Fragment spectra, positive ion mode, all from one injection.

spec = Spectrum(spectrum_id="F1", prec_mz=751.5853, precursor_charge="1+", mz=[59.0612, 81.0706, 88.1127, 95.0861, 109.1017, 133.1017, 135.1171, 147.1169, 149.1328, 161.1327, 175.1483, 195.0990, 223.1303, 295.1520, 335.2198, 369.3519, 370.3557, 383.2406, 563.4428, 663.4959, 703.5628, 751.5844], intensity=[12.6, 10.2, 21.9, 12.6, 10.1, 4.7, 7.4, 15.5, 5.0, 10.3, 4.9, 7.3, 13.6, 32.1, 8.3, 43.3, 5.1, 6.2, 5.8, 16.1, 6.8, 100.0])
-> Small ions: 161.1327 C12H17+, 149.1328 C11H17+, 147.1169 C11H15+, 135.1171 C10H15+, 133.1017 C10H13+, 109.1017 C8H13+, 95.0861 C7H11+, 88.1127 C5H14N+, 81.0706 C6H9+, 59.0612 C2H7N2+. Ranked ion formulas (unconfirmed): C43H79N2O8+ 0.10. tR 10.9 min.

spec = Spectrum(spectrum_id="F2", prec_mz=735.5892, precursor_charge="1+", mz=[59.0613, 67.0551, 69.0707, 74.0973, 81.0706, 93.0704, 95.0861, 105.0702, 107.0858, 109.1016, 121.1016, 123.1172, 135.1170, 147.1170, 149.1324, 161.1327, 175.1488, 367.2458, 368.2498, 369.3522, 370.3559, 735.5900], intensity=[35.6, 4.3, 4.2, 5.5, 10.7, 4.0, 11.2, 4.0, 4.4, 9.1, 4.8, 4.0, 6.5, 10.8, 4.4, 8.1, 3.8, 78.4, 7.0, 24.9, 8.8, 100.0], label=["", "C5H7+", "C5H9+", "", "C6H9+", "C7H9+", "C7H11+", "C8H9+", "C8H11+", "C8H13+", "C9H13+", "C9H15+", "C10H15+", "C11H15+", "C11H17+", "C12H17+", "C13H19+", "", "", "", "", "C46H80NaO5+ precursor"])
-> Likely formula C46H80O5 ([M+Na]+, ion C46H80NaO5+). Another ion of the same compound would help confirm this. Confidence 0.81. tR 10.9 min.

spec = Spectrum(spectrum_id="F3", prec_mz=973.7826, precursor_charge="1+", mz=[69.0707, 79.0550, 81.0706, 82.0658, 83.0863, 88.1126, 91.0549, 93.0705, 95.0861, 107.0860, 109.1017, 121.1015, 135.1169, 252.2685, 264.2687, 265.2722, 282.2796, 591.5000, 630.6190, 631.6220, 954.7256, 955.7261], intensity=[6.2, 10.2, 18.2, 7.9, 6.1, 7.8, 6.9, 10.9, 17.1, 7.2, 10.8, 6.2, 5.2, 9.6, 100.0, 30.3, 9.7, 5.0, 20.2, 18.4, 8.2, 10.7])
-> Small ions: 135.1169 C10H15+, 121.1015 C9H13+, 109.1017 C8H13+, 107.0860 C8H11+, 95.0861 C7H11+, 93.0705 C7H9+, 91.0549 C7H7+, 88.1126 C5H14N+, 83.0863 C6H11+, 82.0658 C5H8N+, 81.0706 C6H9+, 79.0550 C6H7+, 69.0707 C5H9+. tR 10.9 min.

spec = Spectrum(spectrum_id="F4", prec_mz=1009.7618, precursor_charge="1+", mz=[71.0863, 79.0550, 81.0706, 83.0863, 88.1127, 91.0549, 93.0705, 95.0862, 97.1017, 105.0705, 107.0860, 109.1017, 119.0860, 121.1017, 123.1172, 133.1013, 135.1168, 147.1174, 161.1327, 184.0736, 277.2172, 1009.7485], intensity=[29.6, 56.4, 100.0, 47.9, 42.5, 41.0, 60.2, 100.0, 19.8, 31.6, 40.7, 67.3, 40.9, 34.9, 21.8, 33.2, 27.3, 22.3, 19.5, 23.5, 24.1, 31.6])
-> Small ions: 161.1327 C12H17+, 147.1174 C11H15+, 135.1168 C10H15+, 133.1013 C10H13+, 123.1172 C9H15+, 121.1017 C9H13+, 119.0860 C9H11+, 109.1017 C8H13+, 107.0860 C8H11+, 105.0705 C8H9+, 97.1017 C7H13+, 95.0862 C7H11+, 93.0705 C7H9+, 91.0549 C7H7+, 88.1127 C5H14N+, 83.0863 C6H11+, 81.0706 C6H9+, 79.0550 C6H7+, 71.0863 C5H11+. Often a marker: 91.0549 (benzyl or tropylium); isomers are possible. tR 10.9 min.

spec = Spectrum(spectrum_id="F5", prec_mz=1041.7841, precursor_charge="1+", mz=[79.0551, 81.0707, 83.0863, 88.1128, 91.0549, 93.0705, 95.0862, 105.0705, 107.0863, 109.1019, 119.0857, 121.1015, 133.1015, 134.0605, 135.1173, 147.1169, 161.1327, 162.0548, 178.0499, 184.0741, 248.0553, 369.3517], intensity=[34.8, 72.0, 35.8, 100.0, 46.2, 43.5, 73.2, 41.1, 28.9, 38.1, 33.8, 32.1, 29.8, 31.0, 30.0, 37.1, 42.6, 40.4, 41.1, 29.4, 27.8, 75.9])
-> Small ions: 161.1327 C12H17+, 147.1169 C11H15+, 135.1173 C10H15+, 133.1015 C10H13+, 121.1015 C9H13+, 119.0857 C9H11+, 109.1019 C8H13+, 107.0863 C8H11+, 105.0705 C8H9+, 95.0862 C7H11+, 93.0705 C7H9+, 91.0549 C7H7+, 88.1128 C5H14N+, 83.0863 C6H11+, 81.0707 C6H9+, 79.0551 C6H7+. Often a marker: 91.0549 (benzyl or tropylium); isomers are possible. tR 10.9 min.

spec = Spectrum(spectrum_id="F6", prec_mz=436.3423, precursor_charge="1+", mz=[57.0708, 71.0864, 88.1125, 149.0236, 150.0270, 167.0341, 279.1588], intensity=[9.4, 16.3, 2.1, 100.0, 3.1, 17.1, 2.5], label=["C4H9+", "C5H11+", "", "C8H5O3+", "", "C8H7O4+", ""])
-> Likely formula C26H42O4 ([M+NH4]+, ion C26H46NO4+). Likely class: Benzene and substituted derivatives. Confidence 0.92. tR 10.9 min.
Possible structures for C26H42O4 [M+NH4]+ (probability): Dinonyl phthalate, CCCCCCCCCOC(=O)c1ccccc1C(=O)OCCCCCCCCC: 0.11; Octyl decyl phthalate, CCCCCCCCCCOC(=O)c1ccccc1C(=O)OCCCCCCCC: 0.05; 1-O-heptyl 2-O-undecyl benzene-1,2-dicarboxylate, CCCCCCCCCCCOC(=O)c1ccccc1C(=O)OCCCCCCC: 0.04; bis(2-ethylheptyl) benzene-1,2-dicarboxylate, CCCCCC(CC)COC(=O)c1ccccc1C(=O)OCC(CC)CCCCC: 0.03; not listed: 0.77

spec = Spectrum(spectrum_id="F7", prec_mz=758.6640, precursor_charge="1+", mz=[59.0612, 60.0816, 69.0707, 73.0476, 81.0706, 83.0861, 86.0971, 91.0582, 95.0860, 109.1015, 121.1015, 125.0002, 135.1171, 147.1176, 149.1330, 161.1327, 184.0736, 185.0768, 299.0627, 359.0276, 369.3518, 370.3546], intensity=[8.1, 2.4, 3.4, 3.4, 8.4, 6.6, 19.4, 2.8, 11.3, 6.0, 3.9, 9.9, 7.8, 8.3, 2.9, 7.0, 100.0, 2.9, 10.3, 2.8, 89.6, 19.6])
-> Small ions: 161.1327 C12H17+, 147.1176 C11H15+, 135.1171 C10H15+, 109.1015 C8H13+, 95.0860 C7H11+, 86.0971 C5H12N+, 83.0861 C6H11+, 81.0706 C6H9+, 59.0612 C2H7N2+. tR 10.9 min.

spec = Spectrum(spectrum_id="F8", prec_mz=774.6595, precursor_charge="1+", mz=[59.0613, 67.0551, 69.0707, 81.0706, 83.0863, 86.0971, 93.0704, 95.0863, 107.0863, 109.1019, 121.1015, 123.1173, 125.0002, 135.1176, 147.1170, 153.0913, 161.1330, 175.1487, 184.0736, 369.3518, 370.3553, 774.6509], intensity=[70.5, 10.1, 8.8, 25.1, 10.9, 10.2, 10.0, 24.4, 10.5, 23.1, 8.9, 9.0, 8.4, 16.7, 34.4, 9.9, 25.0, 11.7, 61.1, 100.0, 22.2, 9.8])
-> Small ions: 161.1330 C12H17+, 147.1170 C11H15+, 135.1176 C10H15+, 123.1173 C9H15+, 121.1015 C9H13+, 109.1019 C8H13+, 107.0863 C8H11+, 95.0863 C7H11+, 93.0704 C7H9+, 86.0971 C5H12N+, 83.0863 C6H11+, 81.0706 C6H9+, 69.0707 C5H9+, 67.0551 C5H7+, 59.0613 C2H7N2+. tR 10.9 min.

spec = Spectrum(spectrum_id="F9", prec_mz=623.5389, precursor_charge="1+", mz=[67.0550, 69.0706, 71.0863, 81.0706, 83.0862, 93.0705, 95.0860, 97.1017, 105.0704, 107.0860, 109.1016, 119.0859, 121.1015, 123.1171, 133.1013, 135.1170, 147.1169, 149.1326, 161.1325, 175.1481, 369.3517, 370.3546], intensity=[8.6, 9.7, 8.5, 24.9, 13.1, 10.6, 27.2, 9.3, 9.6, 12.3, 25.8, 9.4, 11.7, 10.8, 11.3, 24.8, 38.6, 14.0, 28.9, 13.7, 100.0, 16.9], label=["C5H7+", "C5H9+", "C5H11+", "C6H9+", "C6H11+", "C7H9+", "C7H11+", "C7H13+", "C8H9+", "C8H11+", "C8H13+", "C9H11+", "C9H13+", "C9H15+", "C10H13+", "C10H15+", "C11H15+", "C11H17+", "C12H17+", "C13H19+", "C27H45+", ""])
-> Tentatively the lipid CE 15:2;O (C42H70O3, [M+H]+). Confidence 0.53. tR 10.9 min.

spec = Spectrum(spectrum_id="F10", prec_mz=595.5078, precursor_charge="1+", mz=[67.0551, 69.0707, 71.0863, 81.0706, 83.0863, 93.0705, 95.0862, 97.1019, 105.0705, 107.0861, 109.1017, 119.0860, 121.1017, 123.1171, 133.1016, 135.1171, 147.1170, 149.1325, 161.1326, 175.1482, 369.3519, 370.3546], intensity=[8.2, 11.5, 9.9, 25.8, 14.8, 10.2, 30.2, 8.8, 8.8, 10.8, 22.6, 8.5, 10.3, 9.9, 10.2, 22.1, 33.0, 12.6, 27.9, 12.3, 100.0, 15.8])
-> Ranked ion formulas (unconfirmed): C40H67O3+ 0.67. If right, neutral C40H66O3, [M+H]+. Assuming C40H67O3+: fragments: 369.3519 C27H45+, 175.1482 C13H19+, 161.1326 C12H17+, 149.1325 C11H17+, 147.1170 C11H15+, 135.1171 C10H15+, 133.1016 C10H13+, 123.1171 C9H15+, 121.1017 C9H13+, 119.0860 C9H11+, 109.1017 C8H13+, 107.0861 C8H11+, 105.0705 C8H9+, 97.1019 C7H13+, 95.0862 C7H11+, 93.0705 C7H9+, 83.0863 C6H11+, 81.0706 C6H9+, 71.0863 C5H11+, 69.0707 C5H9+, 67.0551 C5H7+. tR 10.9 min.

spec = Spectrum(spectrum_id="F11", prec_mz=764.6392, precursor_charge="1+", mz=[57.0708, 59.0613, 67.0550, 69.0707, 71.0863, 79.0549, 81.0706, 83.0863, 93.0706, 95.0861, 102.1283, 107.0860, 109.1016, 135.1169, 173.1173, 369.3516, 467.3737, 491.3735, 492.3766, 493.3884, 575.5043, 576.5080], intensity=[17.4, 22.1, 94.0, 22.6, 16.6, 14.4, 57.4, 26.5, 20.6, 60.1, 17.3, 16.7, 94.5, 14.1, 14.8, 35.1, 64.8, 100.0, 22.8, 19.9, 47.6, 14.2], label=["C4H9+", "", "C5H7+", "C5H9+", "C5H11+", "C6H7+", "C6H9+", "C6H11+", "C7H9+", "C7H11+", "", "C8H11+", "C8H13+", "C10H15+", "C9H17O3+", "C27H45+", "C28H51O5+", "C30H51O5+", "", "C30H53O5+", "C37H67O4+", ""])
-> Best ion formula, uncertain: C46H86NO7+. tR 10.9 min.

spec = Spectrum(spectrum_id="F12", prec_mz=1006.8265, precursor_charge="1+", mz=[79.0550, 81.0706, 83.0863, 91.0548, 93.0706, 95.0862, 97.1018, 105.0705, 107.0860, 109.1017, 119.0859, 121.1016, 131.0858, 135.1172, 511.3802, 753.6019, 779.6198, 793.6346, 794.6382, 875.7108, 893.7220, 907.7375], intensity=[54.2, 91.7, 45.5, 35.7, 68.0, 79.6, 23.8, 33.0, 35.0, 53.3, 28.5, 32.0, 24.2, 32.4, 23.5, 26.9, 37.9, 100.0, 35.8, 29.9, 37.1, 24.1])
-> Small ions: 135.1172 C10H15+, 131.0858 C10H11+, 121.1016 C9H13+, 119.0859 C9H11+, 109.1017 C8H13+, 107.0860 C8H11+, 105.0705 C8H9+, 97.1018 C7H13+, 95.0862 C7H11+, 93.0706 C7H9+, 91.0548 C7H7+, 83.0863 C6H11+, 81.0706 C6H9+, 79.0550 C6H7+. Often a marker: 91.0548 (benzyl or tropylium); isomers are possible. tR 10.9 min.

spec = Spectrum(spectrum_id="F13", prec_mz=714.6015, precursor_charge="1+", mz=[59.0612, 69.0706, 71.0863, 81.0706, 83.0862, 93.0706, 95.0861, 97.1017, 105.0705, 107.0860, 109.1016, 119.0858, 121.1014, 123.1172, 133.1016, 135.1170, 147.1170, 149.1328, 161.1325, 175.1481, 369.3518, 370.3549], intensity=[15.3, 10.3, 7.0, 22.8, 10.3, 8.8, 23.1, 8.7, 7.3, 10.7, 21.3, 7.1, 11.0, 9.7, 9.0, 14.8, 26.0, 10.3, 24.9, 11.7, 100.0, 23.3], label=["", "C5H9+", "C5H11+", "C6H9+", "C6H11+", "C7H9+", "C7H11+", "C7H13+", "C8H9+", "C8H11+", "C8H13+", "C9H11+", "C9H13+", "C9H15+", "C10H13+", "C10H15+", "C11H15+", "C11H17+", "C12H17+", "C13H19+", "C27H45+", ""])
-> Best ion formula, uncertain: C45H80NO5+. Confidence 0.53. tR 10.9 min.

spec = Spectrum(spectrum_id="F14", prec_mz=711.5930, precursor_charge="1+", mz=[59.0612, 69.0707, 71.0863, 81.0706, 83.0862, 93.0705, 95.0861, 107.0860, 109.1016, 119.0859, 121.1015, 123.1171, 133.1014, 135.1170, 147.1170, 149.1325, 161.1326, 171.1380, 175.1483, 211.1329, 369.3517, 370.3551], intensity=[60.9, 14.9, 12.0, 38.0, 16.4, 11.3, 28.9, 14.4, 26.6, 10.9, 12.4, 10.4, 11.3, 23.6, 37.1, 12.7, 28.3, 23.2, 13.0, 11.5, 100.0, 19.6], label=["", "C5H9+", "C5H11+", "C6H9+", "C6H11+", "C7H9+", "C7H11+", "C8H11+", "C8H13+", "C9H11+", "C9H13+", "C9H15+", "C10H13+", "C10H15+", "C11H15+", "C11H17+", "C12H17+", "C10H19O2+", "C13H19+", "C12H19O3+", "C27H45+", ""])
-> Best ion formula, uncertain: C46H79O5+. Another ion of the same compound would help confirm this. Confidence 0.72. tR 10.9 min.

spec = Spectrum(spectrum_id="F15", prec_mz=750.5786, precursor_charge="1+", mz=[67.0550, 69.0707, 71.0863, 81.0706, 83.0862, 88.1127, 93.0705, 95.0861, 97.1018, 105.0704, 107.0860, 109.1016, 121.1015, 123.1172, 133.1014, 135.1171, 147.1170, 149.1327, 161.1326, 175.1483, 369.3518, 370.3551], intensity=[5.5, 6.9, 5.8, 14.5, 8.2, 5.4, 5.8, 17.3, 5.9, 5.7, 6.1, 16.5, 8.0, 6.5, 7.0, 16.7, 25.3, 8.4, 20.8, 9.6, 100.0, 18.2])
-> Small ions: 161.1326 C12H17+, 149.1327 C11H17+, 147.1170 C11H15+, 135.1171 C10H15+, 133.1014 C10H13+, 123.1172 C9H15+, 121.1015 C9H13+, 109.1016 C8H13+, 107.0860 C8H11+, 105.0704 C8H9+, 97.1018 C7H13+, 95.0861 C7H11+, 93.0705 C7H9+, 88.1127 C5H14N+, 83.0862 C6H11+, 81.0706 C6H9+, 71.0863 C5H11+, 69.0707 C5H9+, 67.0550 C5H7+. tR 10.9 min.

spec = Spectrum(spectrum_id="F16", prec_mz=698.6068, precursor_charge="1+", mz=[69.0707, 71.0863, 81.0706, 83.0862, 93.0705, 95.0862, 97.1018, 105.0704, 107.0860, 109.1017, 119.0859, 121.1016, 123.1172, 133.1014, 135.1171, 147.1170, 149.1326, 161.1326, 175.1482, 295.2271, 369.3519, 370.3551], intensity=[5.9, 5.0, 13.2, 7.2, 4.8, 16.2, 5.1, 5.1, 6.5, 14.9, 4.9, 6.3, 6.7, 5.8, 13.5, 23.4, 8.2, 19.3, 9.2, 9.5, 100.0, 16.9], label=["C5H9+", "C5H11+", "C6H9+", "C6H11+", "C7H9+", "C7H11+", "C7H13+", "C8H9+", "C8H11+", "C8H13+", "C9H11+", "C9H13+", "C9H15+", "C10H13+", "C10H15+", "C11H15+", "C11H17+", "C12H17+", "C13H19+", "C18H31O3+", "C27H45+", ""])
-> Likely formula C45H76O4 ([M+NH4]+, ion C45H80NO4+). Confidence 0.80. tR 10.9 min.

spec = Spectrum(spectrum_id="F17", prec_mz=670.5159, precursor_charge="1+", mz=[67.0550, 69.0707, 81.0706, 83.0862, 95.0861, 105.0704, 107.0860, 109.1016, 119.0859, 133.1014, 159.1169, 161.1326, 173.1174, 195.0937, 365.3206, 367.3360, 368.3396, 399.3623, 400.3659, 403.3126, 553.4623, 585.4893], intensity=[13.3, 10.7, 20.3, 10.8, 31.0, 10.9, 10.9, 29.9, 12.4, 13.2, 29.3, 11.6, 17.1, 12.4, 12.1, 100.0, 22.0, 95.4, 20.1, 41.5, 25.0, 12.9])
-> Small ions: 161.1326 C12H17+, 159.1169 C12H15+, 133.1014 C10H13+, 119.0859 C9H11+, 109.1016 C8H13+, 107.0860 C8H11+, 105.0704 C8H9+, 95.0861 C7H11+, 83.0862 C6H11+, 81.0706 C6H9+, 69.0707 C5H9+, 67.0550 C5H7+. tR 10.9 min.

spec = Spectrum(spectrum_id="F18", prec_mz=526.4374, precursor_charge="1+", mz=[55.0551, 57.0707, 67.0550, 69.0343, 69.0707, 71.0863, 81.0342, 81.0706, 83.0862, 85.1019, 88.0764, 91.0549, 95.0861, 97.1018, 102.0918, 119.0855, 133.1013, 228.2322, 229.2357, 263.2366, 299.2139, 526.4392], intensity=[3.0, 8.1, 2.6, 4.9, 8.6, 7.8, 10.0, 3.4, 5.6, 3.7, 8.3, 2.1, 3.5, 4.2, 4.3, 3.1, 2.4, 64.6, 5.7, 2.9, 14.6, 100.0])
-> Small ions: 97.1018 C7H13+, 95.0861 C7H11+, 88.0764 C4H10NO+, 85.1019 C6H13+, 83.0862 C6H11+, 81.0706 C6H9+, 71.0863 C5H11+, 69.0707 C5H9+, 69.0343 C4H5O+, 57.0707 C4H9+. Ranked ion formulas (unconfirmed): C33H56N3O2+ 0.12. tR 10.9 min.

spec = Spectrum(spectrum_id="F19", prec_mz=662.5709, precursor_charge="1+", mz=[57.0708, 67.0550, 69.0707, 71.0863, 81.0706, 91.0548, 93.0705, 95.0861, 105.0704, 109.1016, 119.0859, 121.1016, 133.1014, 135.1171, 147.1169, 161.1326, 203.1796, 287.2375, 341.3051, 361.2739, 369.3517, 495.2668], intensity=[23.2, 22.9, 19.2, 26.6, 48.8, 19.0, 18.7, 40.8, 22.8, 30.3, 20.6, 20.0, 23.7, 22.8, 33.6, 26.2, 21.6, 20.1, 100.0, 17.0, 77.8, 22.4], label=["C4H9+", "C5H7+", "C5H9+", "C5H11+", "C6H9+", "C7H7+", "C7H9+", "C7H11+", "C8H9+", "C8H13+", "C9H11+", "C9H13+", "C10H13+", "C10H15+", "C11H15+", "C12H17+", "C15H23+", "C20H31O+", "C21H41O3+", "C23H37O3+", "C27H45+", ""])
-> Best ion formula, uncertain: C41H76NO5+. tR 10.9 min.

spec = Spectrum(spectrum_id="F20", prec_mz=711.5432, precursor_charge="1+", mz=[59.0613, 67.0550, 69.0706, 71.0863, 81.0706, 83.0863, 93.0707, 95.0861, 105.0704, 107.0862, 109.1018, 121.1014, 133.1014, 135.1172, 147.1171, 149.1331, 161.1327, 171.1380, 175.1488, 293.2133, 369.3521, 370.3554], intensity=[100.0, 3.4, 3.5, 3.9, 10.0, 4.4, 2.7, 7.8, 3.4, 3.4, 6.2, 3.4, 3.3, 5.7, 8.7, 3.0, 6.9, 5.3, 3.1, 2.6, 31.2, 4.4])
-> Small ions: 161.1327 C12H17+, 147.1171 C11H15+, 135.1172 C10H15+, 109.1018 C8H13+, 95.0861 C7H11+, 81.0706 C6H9+, 59.0613 C2H7N2+. Ranked ion formulas (unconfirmed): C40H76N2O6P+ 0.19. tR 11.0 min.

spec = Spectrum(spectrum_id="F21", prec_mz=946.7693, precursor_charge="1+", mz=[67.0550, 69.0707, 79.0550, 81.0706, 83.0862, 91.0548, 93.0705, 95.0861, 105.0704, 107.0860, 109.1017, 119.0858, 121.1016, 133.1011, 135.1173, 145.1016, 149.1327, 489.3571, 611.4664, 765.6019, 847.6810, 865.6938], intensity=[87.6, 40.9, 49.2, 100.0, 48.2, 41.6, 69.6, 79.7, 28.0, 38.5, 52.6, 26.4, 41.5, 22.4, 29.8, 22.4, 22.9, 25.0, 24.3, 37.3, 22.9, 46.3], label=["C5H7+", "C5H9+", "C6H7+", "C6H9+", "C6H11+", "C7H7+", "C7H9+", "C7H11+", "C8H9+", "C8H11+", "C8H13+", "C9H11+", "C9H13+", "C10H13+", "C10H15+", "C11H13+", "C11H17+", "", "", "", "C55H91O6+ (C2H13NO3 lost)", "C55H93O7+ (C2H11NO2 lost)"])
-> Best ion formula, uncertain: C57H104NO9+. Another ion of the same compound would help confirm this. Confidence 0.73. tR 11.0 min.

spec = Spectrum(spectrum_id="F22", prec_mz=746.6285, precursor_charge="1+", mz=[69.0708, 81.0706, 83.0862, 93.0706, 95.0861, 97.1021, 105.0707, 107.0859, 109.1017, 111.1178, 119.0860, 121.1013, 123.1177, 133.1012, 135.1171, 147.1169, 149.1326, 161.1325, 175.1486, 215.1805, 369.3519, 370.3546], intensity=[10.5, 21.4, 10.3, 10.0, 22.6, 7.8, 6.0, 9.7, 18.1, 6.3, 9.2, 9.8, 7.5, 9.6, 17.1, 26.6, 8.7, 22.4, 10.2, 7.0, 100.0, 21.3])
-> Ranked ion formulas (unconfirmed): C46H84NO6+ 0.68. If right, neutral C46H80O6, [M+NH4]+. Assuming C46H84NO6+: main product ions: 369.3519 C27H45+, 215.1805 C16H23+, 175.1486 C13H19+, 161.1325 C12H17+, 149.1326 C11H17+, 147.1169 C11H15+, 135.1171 C10H15+, 133.1012 C10H13+, 123.1177 C9H15+, 121.1013 C9H13+, 119.0860 C9H11+, 111.1178 C8H15+, 109.1017 C8H13+, 107.0859 C8H11+, 105.0707 C8H9+, 97.1021 C7H13+, 95.0861 C7H11+, 93.0706 C7H9+, 83.0862 C6H11+, 81.0706 C6H9+, 69.0708 C5H9+. tR 11.0 min.

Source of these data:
Species: Homo sapiens
Extract: chloroform/methanol (2:1)
Material: plasma
Study: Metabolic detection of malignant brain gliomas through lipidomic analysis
